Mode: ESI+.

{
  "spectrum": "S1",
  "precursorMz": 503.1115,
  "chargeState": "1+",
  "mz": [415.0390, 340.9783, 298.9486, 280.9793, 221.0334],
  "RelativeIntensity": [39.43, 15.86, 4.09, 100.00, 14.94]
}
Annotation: Reads as inorganic or metal-containing ion. Confidence 0.80. RT 54.0 min.

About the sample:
Species: Mus musculus
Acquired on: LTQ Orbitrap Velos Pro
Material: lung
Method: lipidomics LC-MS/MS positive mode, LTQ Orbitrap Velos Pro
Time: 2 days
Data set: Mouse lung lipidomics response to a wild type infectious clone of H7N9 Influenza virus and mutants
Tags: omics, lipidomics, H7N9
